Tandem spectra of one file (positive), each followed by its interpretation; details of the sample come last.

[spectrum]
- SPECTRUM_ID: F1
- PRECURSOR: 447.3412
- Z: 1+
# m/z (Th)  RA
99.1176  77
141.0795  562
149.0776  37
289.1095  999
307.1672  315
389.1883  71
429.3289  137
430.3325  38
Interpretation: Precursor loses H2O to 429.3289. By mass alone: 99.1176 C7H15+. No confident formula. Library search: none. Retention 77.4 min.

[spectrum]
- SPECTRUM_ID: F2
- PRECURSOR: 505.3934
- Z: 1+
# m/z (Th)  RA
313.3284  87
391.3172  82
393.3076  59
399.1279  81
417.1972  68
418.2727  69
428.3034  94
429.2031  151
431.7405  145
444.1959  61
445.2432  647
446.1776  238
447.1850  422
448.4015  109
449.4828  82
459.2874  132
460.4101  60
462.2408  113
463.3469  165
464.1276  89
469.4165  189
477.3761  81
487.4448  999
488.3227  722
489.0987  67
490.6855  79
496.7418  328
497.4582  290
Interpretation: Precursor loses HCl to 469.4165, C3H6 to 463.3469. No confident formula. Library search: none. Retention 78.1 min.

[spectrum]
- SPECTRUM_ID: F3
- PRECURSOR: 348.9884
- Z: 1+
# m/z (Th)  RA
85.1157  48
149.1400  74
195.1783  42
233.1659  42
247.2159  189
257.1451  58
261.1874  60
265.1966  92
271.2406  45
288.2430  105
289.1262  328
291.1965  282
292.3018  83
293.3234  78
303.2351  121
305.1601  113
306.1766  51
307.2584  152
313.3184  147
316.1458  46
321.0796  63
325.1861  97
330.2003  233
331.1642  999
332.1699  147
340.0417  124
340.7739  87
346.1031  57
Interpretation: Reads as inorganic or metal-containing ion. A better scan would help confirm this. (p = 0.78). Retention 80.0 min.

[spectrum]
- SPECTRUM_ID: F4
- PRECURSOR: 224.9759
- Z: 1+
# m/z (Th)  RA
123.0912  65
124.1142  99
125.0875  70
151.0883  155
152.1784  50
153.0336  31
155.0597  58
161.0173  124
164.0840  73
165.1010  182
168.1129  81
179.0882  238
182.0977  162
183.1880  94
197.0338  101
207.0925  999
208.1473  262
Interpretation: No confident formula. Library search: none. Retention 83.1 min.

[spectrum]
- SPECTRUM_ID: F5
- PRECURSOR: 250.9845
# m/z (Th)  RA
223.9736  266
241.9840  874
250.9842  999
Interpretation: Reads as inorganic or metal-containing ion. (p = 0.80). Retention 85.7 min.

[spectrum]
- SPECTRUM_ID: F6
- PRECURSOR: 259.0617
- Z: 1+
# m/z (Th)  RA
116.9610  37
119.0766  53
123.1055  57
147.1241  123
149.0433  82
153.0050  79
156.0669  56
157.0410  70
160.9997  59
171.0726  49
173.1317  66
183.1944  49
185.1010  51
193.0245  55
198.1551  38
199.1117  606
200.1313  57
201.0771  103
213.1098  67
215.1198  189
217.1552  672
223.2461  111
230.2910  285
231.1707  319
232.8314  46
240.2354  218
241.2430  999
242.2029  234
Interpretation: No confident formula. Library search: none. Retention 86.1 min.

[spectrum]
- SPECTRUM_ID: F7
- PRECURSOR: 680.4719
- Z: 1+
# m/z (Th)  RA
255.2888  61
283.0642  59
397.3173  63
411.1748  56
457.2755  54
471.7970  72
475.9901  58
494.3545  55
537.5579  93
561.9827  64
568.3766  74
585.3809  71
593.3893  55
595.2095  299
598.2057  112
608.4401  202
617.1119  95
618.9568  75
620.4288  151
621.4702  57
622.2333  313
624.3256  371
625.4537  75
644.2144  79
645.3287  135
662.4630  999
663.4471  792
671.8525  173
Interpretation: Precursor loses NH3 to 663.4471, H2O to 662.4630. No confident formula. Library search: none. Retention 88.1 min.

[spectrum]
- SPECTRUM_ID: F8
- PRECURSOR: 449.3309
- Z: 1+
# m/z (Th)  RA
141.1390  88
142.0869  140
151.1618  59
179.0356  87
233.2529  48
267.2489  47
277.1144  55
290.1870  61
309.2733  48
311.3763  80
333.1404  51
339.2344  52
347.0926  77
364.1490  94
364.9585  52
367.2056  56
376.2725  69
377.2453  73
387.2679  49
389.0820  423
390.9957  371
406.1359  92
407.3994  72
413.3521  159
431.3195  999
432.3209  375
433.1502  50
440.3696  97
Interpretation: Precursor loses H2O to 431.3195. By mass alone: 142.0869 C7H12NO2+, 141.1390 C8H17N2+. No confident formula. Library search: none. Retention 88.7 min.

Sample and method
Organism: Homo sapiens
Acquired on: LTQ Orbitrap Velos
Time: 48 h
Treatment: pandemic H1N1 influenza virus (Cal04)
Extract: MPLEx chloroform/methanol, organic phase (lipids)
Strain: Calu-3
Method: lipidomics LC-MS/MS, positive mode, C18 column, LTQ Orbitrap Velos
Material: cultured lung cells, lipid extract
Title: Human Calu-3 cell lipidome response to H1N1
